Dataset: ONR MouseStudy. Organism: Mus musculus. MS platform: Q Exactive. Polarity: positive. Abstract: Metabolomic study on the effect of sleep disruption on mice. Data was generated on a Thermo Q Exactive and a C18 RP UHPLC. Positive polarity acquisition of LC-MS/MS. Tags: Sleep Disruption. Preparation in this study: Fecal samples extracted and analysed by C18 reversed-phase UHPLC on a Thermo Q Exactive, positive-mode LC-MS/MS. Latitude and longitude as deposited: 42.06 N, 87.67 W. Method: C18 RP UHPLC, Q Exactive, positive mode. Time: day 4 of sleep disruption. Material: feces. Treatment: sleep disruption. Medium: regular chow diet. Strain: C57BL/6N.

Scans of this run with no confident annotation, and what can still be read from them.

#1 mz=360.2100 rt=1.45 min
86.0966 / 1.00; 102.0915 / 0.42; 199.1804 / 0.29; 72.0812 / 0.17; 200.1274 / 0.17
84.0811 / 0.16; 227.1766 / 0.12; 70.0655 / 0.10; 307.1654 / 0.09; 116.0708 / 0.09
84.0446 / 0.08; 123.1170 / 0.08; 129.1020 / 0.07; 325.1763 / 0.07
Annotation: [M+H]+ of C16H29N3O6; a weak lead is Leu-Ile-Asp, CCC(C)C(NC(=O)C(N)CC(C)C)C(=O)NC(CC(=O)O)C(=O)O or something close to it.
Peak assignments: 325.1763: C16H25N2O5+ (H2O + NH3 lost) | 307.1654: C16H23N2O4+ (2 H2O + NH3 lost) | 227.1766: C12H23N2O2+ | 200.1274: C10H18NO3+ | 199.1804: C11H23N2O+ | 129.1020: C6H13N2O+ | 123.1170: C9H15+ | 116.0708: C5H10NO2+ | 102.0915: C5H12NO+ | 86.0966: C5H12N+ | 84.0811: C5H10N+ | 84.0446: C4H6NO+ | 72.0812: C4H10N+ | 70.0655: C4H8N+

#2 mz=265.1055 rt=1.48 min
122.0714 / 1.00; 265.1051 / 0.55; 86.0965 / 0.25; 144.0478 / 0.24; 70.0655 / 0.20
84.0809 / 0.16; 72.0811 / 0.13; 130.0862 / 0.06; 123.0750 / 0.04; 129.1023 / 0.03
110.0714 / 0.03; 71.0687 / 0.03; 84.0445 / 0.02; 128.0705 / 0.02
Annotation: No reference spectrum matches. Formula: undetermined. By mass alone: 86.0965 C5H12N+, 84.0809 C5H10N+, 72.0811 C4H10N+, 70.0655 C4H8N+. Possible markers: 86.0965 (leucine or isoleucine immonium), 84.0809 (lysine or pipecolate immonium), 70.0655 (proline immonium).

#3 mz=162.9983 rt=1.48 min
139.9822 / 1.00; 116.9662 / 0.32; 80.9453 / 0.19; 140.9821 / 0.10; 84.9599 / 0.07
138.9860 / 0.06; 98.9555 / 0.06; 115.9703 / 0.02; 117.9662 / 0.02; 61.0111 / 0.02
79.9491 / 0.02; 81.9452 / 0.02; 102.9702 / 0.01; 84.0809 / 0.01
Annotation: Likely inorganic or metal-containing ion.

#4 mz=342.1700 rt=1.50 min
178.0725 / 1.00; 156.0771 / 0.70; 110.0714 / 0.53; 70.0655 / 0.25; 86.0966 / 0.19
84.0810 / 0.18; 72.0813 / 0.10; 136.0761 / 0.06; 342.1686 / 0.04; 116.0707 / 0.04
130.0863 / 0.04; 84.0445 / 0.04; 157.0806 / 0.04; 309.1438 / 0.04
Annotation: Tentative composition C20H24NO4+. The call may need more than this one scan.

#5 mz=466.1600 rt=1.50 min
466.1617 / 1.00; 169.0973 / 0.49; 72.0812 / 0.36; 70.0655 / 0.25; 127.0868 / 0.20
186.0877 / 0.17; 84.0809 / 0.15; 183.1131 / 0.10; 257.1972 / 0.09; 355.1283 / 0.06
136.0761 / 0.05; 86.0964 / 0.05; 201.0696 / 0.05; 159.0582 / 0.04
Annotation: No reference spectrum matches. Formula: undetermined. By mass alone: 86.0964 C5H12N+, 84.0809 C5H10N+, 72.0812 C4H10N+, 70.0655 C4H8N+. Possible markers: 84.0809 (lysine or pipecolate immonium), 70.0655 (proline immonium).

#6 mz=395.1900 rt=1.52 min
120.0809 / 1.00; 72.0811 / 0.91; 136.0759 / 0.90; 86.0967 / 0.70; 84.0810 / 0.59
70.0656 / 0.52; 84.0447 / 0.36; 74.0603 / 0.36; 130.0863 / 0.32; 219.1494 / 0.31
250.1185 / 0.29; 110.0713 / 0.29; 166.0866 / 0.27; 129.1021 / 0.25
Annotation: Tentative composition C18H27N4O6+. This scan alone may not settle the call.
Chance of each structure for C18H26N4O6 [M+H]+: Val-Asn-Tyr, CC(C)C(N)C(=O)NC(CC(N)=O)C(=O)NC(Cc1ccc(O)cc1)C(=O)O: 20% | not listed: 80%
Peak assignments: 250.1185: C12H16N3O3+ | 219.1494: C13H19N2O+ | 166.0866: C9H12NO2+ | 136.0759: C8H10NO+ | 130.0863: C6H12NO2+ | 129.1021: C6H13N2O+ | 120.0809: C8H10N+ | 110.0713: C5H8N3+ | 86.0967: C5H12N+ | 84.0810: C5H10N+ | 84.0447: C4H6NO+ | 74.0603: C3H8NO+ | 72.0811: C4H10N+ | 70.0656: C4H8N+

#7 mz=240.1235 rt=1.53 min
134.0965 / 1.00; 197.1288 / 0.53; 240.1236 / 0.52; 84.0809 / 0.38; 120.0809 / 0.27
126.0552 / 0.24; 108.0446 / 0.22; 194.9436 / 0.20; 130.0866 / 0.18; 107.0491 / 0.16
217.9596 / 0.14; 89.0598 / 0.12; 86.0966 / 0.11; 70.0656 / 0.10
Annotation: Likely formula C12H17NO4 ([M+H]+, ion C12H18NO4+). This scan alone may not settle the call.
Peak assignments: 240.1236: C12H18NO4+ precursor | 134.0965: C9H12N+ | 130.0866: C6H12NO2+ | 126.0552: C6H8NO2+ | 120.0809: C8H10N+ | 108.0446: C6H6NO+ | 107.0491: C7H7O+ | 89.0598: C4H9O2+ | 86.0966: C5H12N+ | 84.0809: C5H10N+ | 70.0656: C4H8N+

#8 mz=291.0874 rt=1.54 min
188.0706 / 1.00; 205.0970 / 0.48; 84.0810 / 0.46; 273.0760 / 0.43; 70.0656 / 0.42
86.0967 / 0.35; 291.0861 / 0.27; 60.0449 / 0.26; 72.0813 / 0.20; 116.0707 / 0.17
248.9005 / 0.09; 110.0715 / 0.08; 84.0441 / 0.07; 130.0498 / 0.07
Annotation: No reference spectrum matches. Tentative formulas, best first: C13H17ClN2NaO2+ (score 0.10, explains 96%). Neutral losses: H2O to 273.0760. By mass alone: 130.0498 C5H8NO3+, 116.0707 C5H10NO2+, 86.0967 C5H12N+, 84.0810 C5H10N+, 84.0441 C4H6NO+, 72.0813 C4H10N+, 70.0656 C4H8N+, 60.0449 C2H6NO+. Possible markers: 86.0967 (leucine or isoleucine immonium), 84.0810 (lysine or pipecolate immonium), 70.0656 (proline immonium).

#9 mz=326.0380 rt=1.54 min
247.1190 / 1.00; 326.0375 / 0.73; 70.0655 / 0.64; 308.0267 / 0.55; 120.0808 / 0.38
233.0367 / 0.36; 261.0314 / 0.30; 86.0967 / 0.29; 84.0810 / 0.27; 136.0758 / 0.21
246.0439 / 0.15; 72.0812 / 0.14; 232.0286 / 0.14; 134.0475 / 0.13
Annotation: The ion is C11H12N5O3S2+.
Peak assignments: 326.0375: C11H12N5O3S2+ precursor | 308.0267: C11H10N5O2S2+ (H2O lost) | 261.0314: C10H7N5O2S+• | 246.0439: C10H8N5OS+ (CH4O2S lost) | 232.0286: C9H6N5OS+ (C2H6O2S lost) | 136.0758: C8H10NO+ | 134.0475: C7H6N2O+• | 120.0808: C8H10N+ | 70.0655: C4H8N+

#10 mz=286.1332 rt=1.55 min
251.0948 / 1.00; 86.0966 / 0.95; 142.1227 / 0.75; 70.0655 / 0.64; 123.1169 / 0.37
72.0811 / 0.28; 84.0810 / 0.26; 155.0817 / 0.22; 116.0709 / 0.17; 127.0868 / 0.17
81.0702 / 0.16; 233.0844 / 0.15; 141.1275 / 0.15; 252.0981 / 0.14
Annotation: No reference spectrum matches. Formula: undetermined. Neutral losses: H2O + NH3 to 251.0948. By mass alone: 123.1169 C9H15+, 116.0709 C5H10NO2+, 86.0966 C5H12N+, 84.0810 C5H10N+, 81.0702 C6H9+, 72.0811 C4H10N+, 70.0655 C4H8N+. Possible markers: 86.0966 (leucine or isoleucine immonium), 84.0810 (lysine or pipecolate immonium), 70.0655 (proline immonium).

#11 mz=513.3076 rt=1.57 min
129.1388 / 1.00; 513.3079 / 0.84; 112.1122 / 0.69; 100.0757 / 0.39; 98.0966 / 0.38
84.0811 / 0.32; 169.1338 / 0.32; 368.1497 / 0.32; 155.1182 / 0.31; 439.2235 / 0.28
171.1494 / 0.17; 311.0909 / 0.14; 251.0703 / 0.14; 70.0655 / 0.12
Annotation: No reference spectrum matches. Formula: undetermined. By mass alone: 129.1388 C7H17N2+, 112.1122 C7H14N+, 98.0966 C6H12N+, 84.0811 C5H10N+, 70.0655 C4H8N+. Possible markers: 84.0811 (lysine or pipecolate immonium).

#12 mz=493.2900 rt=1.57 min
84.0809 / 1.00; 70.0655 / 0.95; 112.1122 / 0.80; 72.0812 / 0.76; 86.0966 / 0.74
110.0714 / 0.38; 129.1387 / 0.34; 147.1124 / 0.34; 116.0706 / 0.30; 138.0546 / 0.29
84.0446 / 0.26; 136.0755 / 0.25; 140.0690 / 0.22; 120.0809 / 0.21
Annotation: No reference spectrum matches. Formula: undetermined. By mass alone: 147.1124 C6H15N2O2+, 129.1387 C7H17N2+, 120.0809 C8H10N+, 116.0706 C5H10NO2+, 112.1122 C7H14N+, 86.0966 C5H12N+, 84.0809 C5H10N+, 84.0446 C4H6NO+, 72.0812 C4H10N+, 70.0655 C4H8N+. Possible markers: 120.0809 (phenylalanine immonium), 86.0966 (leucine or isoleucine immonium), 84.0809 (lysine or pipecolate immonium).

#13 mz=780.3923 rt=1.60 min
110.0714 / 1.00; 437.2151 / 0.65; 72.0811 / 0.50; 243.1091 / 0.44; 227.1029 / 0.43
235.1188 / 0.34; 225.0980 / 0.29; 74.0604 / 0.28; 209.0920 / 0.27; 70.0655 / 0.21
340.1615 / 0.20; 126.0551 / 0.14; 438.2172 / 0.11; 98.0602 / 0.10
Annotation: Tentative composition C34H54N9O12+.
Chance of each structure for C34H53N9O12 [M+H]+: CC(=O)NC(C(=O)NC(C(=O)NC(C(=O)N1CCCC1C(=O)N1CCCC1C(=O)NC(Cc1cnc[nH]1)C(=O)NC(CO)C(=O)O)C(C)C)C(C)O)C(C)O (in silico): 16% | not listed: 84%
Peak assignments: 209.0920: C10H13N2O3+ | 126.0551: C6H8NO2+ | 110.0714: C5H8N3+ | 98.0602: C5H8NO+ | 74.0604: C3H8NO+ | 72.0811: C4H10N+ | 70.0655: C4H8N+

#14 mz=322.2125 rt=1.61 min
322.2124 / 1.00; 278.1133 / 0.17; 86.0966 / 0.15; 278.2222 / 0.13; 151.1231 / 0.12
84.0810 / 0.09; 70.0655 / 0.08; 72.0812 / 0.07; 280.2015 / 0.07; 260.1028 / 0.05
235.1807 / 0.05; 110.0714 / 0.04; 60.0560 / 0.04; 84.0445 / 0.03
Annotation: Likely formula C17H27N3O3 ([M+H]+, ion C17H28N3O3+).
Peak assignments: 322.2124: C17H28N3O3+ precursor | 280.2015: C15H26N3O2+ (C2H2O lost) | 278.2222: C16H28N3O+ (CO2 lost) | 235.1807: C14H23N2O+ (C3H5NO2 lost) | 151.1231: C9H15N2+ | 110.0714: C5H8N3+ | 86.0966: C5H12N+ | 84.0810: C5H10N+ | 84.0445: C4H6NO+ | 72.0812: C4H10N+ | 70.0655: C4H8N+

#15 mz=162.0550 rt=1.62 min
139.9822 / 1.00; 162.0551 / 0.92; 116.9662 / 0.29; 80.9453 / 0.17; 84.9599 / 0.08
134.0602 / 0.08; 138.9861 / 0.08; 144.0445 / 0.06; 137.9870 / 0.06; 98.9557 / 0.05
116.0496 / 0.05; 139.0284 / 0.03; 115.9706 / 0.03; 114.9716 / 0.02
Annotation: The ion is C9H8NO2+. Possibly formed in the source. Much of the strong signal is not assigned to this ion.

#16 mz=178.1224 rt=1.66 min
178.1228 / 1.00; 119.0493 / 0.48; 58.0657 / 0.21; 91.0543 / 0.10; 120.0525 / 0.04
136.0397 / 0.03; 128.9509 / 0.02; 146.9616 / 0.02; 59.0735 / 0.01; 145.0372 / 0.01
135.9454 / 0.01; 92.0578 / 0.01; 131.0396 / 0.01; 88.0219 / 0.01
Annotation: Likely trimethyl(phenacyl)azanium, C[N+](C)(C)CC(=O)c1ccccc1 (C11H16NO, [M]+). This scan alone may not settle the call.
Chance of each structure for C11H16NO [M]+: trimethyl(phenacyl)azanium, C[N+](C)(C)CC(=O)c1ccccc1: 72% | not listed: 28%
Peak assignments: 178.1228: C11H16NO+ precursor | 119.0493: C8H7O+ (piece *CC(=O)c1ccccc1) | 91.0543: C7H7+ (C4H9NO lost) | 58.0657: C3H8N+ dimethyliminium

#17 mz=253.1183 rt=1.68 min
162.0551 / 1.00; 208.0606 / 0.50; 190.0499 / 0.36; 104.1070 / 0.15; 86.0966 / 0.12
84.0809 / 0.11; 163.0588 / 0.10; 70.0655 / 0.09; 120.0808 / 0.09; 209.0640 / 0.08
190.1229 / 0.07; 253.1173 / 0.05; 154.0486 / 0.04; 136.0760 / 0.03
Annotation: Likely formula C12H13NO4 ([M+NH4]+, ion C12H17N2O4+).
Peak assignments: 253.1173: C12H17N2O4+ precursor | 208.0606: C10H10NO4+ (C2H7N lost) | 190.0499: C10H8NO3+ (C2H9NO lost) | 162.0551: C9H8NO2+ (C3H9NO2 lost) | 120.0808: C8H10N+ | 86.0966: C5H12N+ | 84.0809: C5H10N+ | 70.0655: C4H8N+

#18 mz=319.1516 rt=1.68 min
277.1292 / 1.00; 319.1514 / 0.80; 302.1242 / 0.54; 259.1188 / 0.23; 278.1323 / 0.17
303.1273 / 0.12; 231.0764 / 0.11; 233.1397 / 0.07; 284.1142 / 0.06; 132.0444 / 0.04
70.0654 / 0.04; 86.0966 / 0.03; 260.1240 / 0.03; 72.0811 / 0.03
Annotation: Tentative composition C14H19N6O3+. This scan alone may not settle the call.
Peak assignments: 319.1514: C14H19N6O3+ precursor | 302.1242: C14H16N5O3+ (NH3 lost) | 284.1142: C14H14N5O2+ (H2O + NH3 lost) | 277.1292: C13H17N4O3+ (CH2N2 lost) | 259.1188: C13H15N4O2+ (CH4N2O lost) | 233.1397: C12H17N4O+ (C2H2N2O2 lost) | 231.0764: C12H11N2O3+ (C2H8N4 lost)

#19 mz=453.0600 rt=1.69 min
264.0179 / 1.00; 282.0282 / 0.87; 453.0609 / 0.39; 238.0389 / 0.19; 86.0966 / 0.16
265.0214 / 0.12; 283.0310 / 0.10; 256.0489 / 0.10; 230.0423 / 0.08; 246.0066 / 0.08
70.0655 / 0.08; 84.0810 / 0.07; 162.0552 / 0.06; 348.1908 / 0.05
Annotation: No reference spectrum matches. Tentative formulas, best first: C18H17N2O10S+ (score 0.21, explains 94%). By mass alone: 86.0966 C5H12N+, 84.0810 C5H10N+, 70.0655 C4H8N+. Possible markers: 86.0966 (leucine or isoleucine immonium).

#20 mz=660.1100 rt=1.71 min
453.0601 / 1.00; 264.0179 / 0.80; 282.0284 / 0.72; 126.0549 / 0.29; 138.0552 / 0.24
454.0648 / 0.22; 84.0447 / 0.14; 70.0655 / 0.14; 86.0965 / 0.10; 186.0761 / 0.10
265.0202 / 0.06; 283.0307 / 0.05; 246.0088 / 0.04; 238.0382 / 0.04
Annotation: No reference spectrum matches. Tentative formulas, best first: C18H30NO25+ (score 0.26, explains 97%). By mass alone: 86.0965 C5H12N+, 84.0447 C4H6NO+, 70.0655 C4H8N+.

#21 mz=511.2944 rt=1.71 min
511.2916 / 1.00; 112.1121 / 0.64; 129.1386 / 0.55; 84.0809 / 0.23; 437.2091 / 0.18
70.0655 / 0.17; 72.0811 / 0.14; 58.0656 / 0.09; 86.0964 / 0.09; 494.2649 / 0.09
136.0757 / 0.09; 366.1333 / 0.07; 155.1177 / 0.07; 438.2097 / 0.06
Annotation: Tentative composition C28H39N4O5+.
Peak assignments: 511.2916: C28H39N4O5+ precursor | 494.2649: C28H36N3O5+ (NH3 lost) | 437.2091: C25H29N2O5+ (C3H10N2 lost) | 366.1333: C21H20NO5+ | 155.1177: C8H15N2O+ | 136.0757: C8H10NO+ | 129.1386: C7H17N2+ | 112.1121: C7H14N+ | 86.0964: C5H12N+ | 84.0809: C5H10N+ | 72.0811: C4H10N+ | 70.0655: C4H8N+ | 58.0656: C3H8N+

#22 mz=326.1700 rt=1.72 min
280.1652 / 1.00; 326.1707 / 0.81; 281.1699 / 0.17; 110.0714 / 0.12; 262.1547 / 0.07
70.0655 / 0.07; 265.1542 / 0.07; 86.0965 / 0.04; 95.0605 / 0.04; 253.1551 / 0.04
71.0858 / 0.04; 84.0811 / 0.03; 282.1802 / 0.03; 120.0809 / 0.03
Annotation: Likely formula C15H23N3O5 ([M+H]+, ion C15H24N3O5+). Class: Carboxylic acids and derivatives.
Chance of each structure for C15H23N3O5 [M+H]+: O=C(O)CCCCCCCC(=O)NC(Cc1cnc[nH]1)C(=O)O (in silico): 20% | not listed: 80%
Peak assignments: 326.1707: C15H24N3O5+ precursor | 280.1652: C14H22N3O3+ (CH2O2 lost) | 265.1542: C14H21N2O3+ (CH3NO2 lost) | 262.1547: C14H20N3O2+ (CH2O2 + H2O lost) | 110.0714: C5H8N3+ | 86.0965: C5H12N+ | 70.0655: C4H8N+

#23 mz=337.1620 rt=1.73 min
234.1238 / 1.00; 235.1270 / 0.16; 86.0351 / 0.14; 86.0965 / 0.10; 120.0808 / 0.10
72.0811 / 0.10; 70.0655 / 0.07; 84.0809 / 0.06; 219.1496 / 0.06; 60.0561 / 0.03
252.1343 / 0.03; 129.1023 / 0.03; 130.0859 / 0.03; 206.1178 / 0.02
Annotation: Likely metal adduct ion.

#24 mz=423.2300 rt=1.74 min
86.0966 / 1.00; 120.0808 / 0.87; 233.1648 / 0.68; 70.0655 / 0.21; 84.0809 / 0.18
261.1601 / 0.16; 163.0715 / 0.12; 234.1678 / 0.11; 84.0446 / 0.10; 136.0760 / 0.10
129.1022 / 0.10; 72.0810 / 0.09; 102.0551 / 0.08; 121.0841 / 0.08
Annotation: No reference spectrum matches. Formula: undetermined. By mass alone: 120.0808 C8H10N+, 102.0551 C4H8NO2+, 86.0966 C5H12N+, 84.0809 C5H10N+, 84.0446 C4H6NO+, 72.0810 C4H10N+, 70.0655 C4H8N+. Possible markers: 120.0808 (phenylalanine immonium), 86.0966 (leucine or isoleucine immonium), 84.0809 (lysine or pipecolate immonium).

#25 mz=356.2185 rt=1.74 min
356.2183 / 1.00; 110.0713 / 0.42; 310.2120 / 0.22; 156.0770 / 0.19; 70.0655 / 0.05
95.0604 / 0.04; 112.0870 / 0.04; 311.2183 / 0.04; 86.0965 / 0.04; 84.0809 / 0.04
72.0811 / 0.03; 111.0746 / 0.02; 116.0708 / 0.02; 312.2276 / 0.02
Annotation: Likely formula C17H29N3O5 ([M+H]+, ion C17H30N3O5+). Class: Carboxylic acids and derivatives.
Peak assignments: 356.2183: C17H30N3O5+ precursor | 312.2276: C16H30N3O3+ (CO2 lost) | 310.2120: C16H28N3O3+ (CH2O2 lost) | 156.0770: C6H10N3O2+ | 116.0708: C5H10NO2+ | 112.0870: C5H10N3+ | 110.0713: C5H8N3+ | 95.0604: C5H7N2+ | 86.0965: C5H12N+ | 84.0809: C5H10N+ | 72.0811: C4H10N+ | 70.0655: C4H8N+

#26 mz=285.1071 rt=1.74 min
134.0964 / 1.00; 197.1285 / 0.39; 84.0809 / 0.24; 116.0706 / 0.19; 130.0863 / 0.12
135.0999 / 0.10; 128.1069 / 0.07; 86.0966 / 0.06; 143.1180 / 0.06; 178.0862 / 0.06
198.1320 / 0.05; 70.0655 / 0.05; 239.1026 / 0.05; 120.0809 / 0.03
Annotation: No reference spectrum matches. Tentative formulas, best first: C12H17N2O6+ (score 0.66, explains 86%). Top candidate: [M+H]+ of C12H16N2O6. Under C12H17N2O6+: peaks explained: 239.1026 C11H15N2O4+, 197.1285 C10H17N2O2+, 178.0862 C10H12NO2+, 134.0964 C9H12N+, 130.0863 C6H12NO2+, 128.1069 C7H14NO+, 116.0706 C5H10NO2+, 86.0966 C5H12N+, 84.0809 C5H10N+, 70.0655 C4H8N+.

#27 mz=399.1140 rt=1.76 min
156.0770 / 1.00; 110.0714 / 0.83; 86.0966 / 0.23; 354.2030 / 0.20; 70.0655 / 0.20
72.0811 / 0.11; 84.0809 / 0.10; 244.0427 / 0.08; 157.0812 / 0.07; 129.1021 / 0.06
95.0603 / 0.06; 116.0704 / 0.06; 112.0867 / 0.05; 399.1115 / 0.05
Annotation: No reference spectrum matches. Tentative formulas, best first: C15H19N4O9+ (score 0.13, explains 84%). By mass alone: 116.0704 C5H10NO2+, 95.0603 C5H7N2+, 86.0966 C5H12N+, 84.0809 C5H10N+, 72.0811 C4H10N+, 70.0655 C4H8N+. Possible markers: 86.0966 (leucine or isoleucine immonium), 70.0655 (proline immonium).

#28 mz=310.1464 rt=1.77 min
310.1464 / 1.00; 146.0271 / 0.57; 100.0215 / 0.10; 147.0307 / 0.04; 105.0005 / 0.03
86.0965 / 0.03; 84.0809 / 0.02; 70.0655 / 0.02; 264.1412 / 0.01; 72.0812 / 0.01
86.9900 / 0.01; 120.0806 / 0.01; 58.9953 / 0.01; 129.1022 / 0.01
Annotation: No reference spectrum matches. Tentative formulas, best first: C16H24NO3S+ (score 0.90, explains 89%). Top candidate: [M+H]+ of C16H23NO3S. Under C16H24NO3S+: assigned ions: 146.0271 C5H8NO2S+, 105.0005 C3H5O2S+, 100.0215 C4H6NS+, 86.0965 C5H12N+, 84.0809 C5H10N+.

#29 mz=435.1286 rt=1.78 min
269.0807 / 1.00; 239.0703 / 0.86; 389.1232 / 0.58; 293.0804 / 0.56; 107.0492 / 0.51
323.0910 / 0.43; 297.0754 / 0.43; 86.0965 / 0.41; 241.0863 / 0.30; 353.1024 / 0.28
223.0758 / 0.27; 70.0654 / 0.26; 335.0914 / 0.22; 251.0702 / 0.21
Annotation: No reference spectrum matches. Formula: undetermined. Neutral losses: CH2O2 to 389.1232. By mass alone: 86.0965 C5H12N+, 70.0654 C4H8N+. Possible markers: 86.0965 (leucine or isoleucine immonium), 70.0654 (proline immonium).
